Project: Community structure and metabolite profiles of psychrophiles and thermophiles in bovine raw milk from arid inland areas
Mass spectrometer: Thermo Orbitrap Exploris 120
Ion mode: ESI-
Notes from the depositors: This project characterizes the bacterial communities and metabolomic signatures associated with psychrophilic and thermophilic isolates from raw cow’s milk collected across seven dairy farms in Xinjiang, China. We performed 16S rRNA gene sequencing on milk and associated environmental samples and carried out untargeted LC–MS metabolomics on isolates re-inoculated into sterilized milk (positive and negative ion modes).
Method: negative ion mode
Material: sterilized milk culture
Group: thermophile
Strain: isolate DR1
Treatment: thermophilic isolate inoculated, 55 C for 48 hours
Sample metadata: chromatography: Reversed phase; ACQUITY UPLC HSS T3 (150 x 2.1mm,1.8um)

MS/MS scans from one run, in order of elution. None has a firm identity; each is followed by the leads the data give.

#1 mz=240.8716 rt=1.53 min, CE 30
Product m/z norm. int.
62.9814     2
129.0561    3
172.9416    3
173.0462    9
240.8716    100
Likely inorganic or metal-containing ion. A better scan would help confirm this. Estimated probability 0.78.

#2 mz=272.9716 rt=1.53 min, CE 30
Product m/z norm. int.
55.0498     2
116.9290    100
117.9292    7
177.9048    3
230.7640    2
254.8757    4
Likely inorganic or metal-containing ion. Estimated probability 0.80. The spectrum may be mixed.

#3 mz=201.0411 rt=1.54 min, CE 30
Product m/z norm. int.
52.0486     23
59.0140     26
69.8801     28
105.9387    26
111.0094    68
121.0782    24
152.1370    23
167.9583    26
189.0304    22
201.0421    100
Tentative composition C8H9O6-.

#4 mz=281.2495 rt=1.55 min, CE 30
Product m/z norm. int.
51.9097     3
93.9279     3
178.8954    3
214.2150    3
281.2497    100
Composition C18H33O2-; not identified further.

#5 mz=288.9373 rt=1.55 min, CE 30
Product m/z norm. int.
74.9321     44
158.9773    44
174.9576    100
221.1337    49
Likely inorganic or metal-containing ion. Estimated probability 0.65.

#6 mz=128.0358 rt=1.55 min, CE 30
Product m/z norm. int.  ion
41.9986     25          CNO- (loss of C4H6O2)
53.0394     19          C4H5- (loss of CHNO3)
62.9815     18
78.0955     19
128.0358    100         C5H6NO3- precursor
Ion C5H6NO3-, likely [M-H]- of C5H7NO3; structure open. Estimated probability 0.78.
Ranked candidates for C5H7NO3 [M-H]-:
  Pyroglutamic acid, O=C1CCC(C(=O)O)N1 (0.36)
  dimethadione, CC1(C)OC(=O)N=C1O (0.11)
  4-nitrosopent-4-enoic acid, C=C(CCC(=O)O)N=O (0.05)
  2-cyano-3-methoxypropanoic acid, COCC(C#N)C(=O)O (0.05)
  none of these (0.43)

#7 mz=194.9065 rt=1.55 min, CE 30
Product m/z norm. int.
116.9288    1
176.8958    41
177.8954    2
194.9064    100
Likely inorganic or metal-containing ion. Estimated probability 0.80.

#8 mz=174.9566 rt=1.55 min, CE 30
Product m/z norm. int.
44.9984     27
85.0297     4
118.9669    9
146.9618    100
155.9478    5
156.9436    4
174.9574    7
Likely inorganic or metal-containing ion. A better scan would help confirm this. Estimated probability 0.78.

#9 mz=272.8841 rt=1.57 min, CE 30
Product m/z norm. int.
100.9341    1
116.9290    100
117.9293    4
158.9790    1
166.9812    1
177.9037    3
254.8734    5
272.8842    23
Likely inorganic or metal-containing ion. Estimated probability 0.80.

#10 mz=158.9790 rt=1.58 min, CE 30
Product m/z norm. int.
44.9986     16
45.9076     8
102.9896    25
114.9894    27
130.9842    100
Likely magnesium adduct ion: MgC3H3O6-. Estimated probability 0.86.

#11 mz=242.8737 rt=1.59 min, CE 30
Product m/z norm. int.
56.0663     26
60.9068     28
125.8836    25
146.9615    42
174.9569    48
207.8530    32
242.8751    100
Likely inorganic or metal-containing ion. Estimated probability 0.65. The spectrum may be mixed.

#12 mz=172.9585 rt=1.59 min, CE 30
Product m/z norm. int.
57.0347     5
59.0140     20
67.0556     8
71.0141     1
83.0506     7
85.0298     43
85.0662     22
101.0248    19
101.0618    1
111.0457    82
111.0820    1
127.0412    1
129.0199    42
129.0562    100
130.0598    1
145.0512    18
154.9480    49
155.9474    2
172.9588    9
Neutral losses: H2O to 154.9480. The spectrum may be mixed.

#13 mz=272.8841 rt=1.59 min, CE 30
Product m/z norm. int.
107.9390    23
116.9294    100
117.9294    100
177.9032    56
Likely inorganic or metal-containing ion. Estimated probability 0.65.

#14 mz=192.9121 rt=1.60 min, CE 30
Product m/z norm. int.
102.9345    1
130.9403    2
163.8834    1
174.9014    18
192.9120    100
Likely inorganic or metal-containing ion. Estimated probability 0.80.

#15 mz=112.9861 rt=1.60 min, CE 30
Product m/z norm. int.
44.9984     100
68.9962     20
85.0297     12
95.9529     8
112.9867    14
Composition C2F3O2-; not identified further. Some main peaks are unassigned, so the spectrum may be mixed.
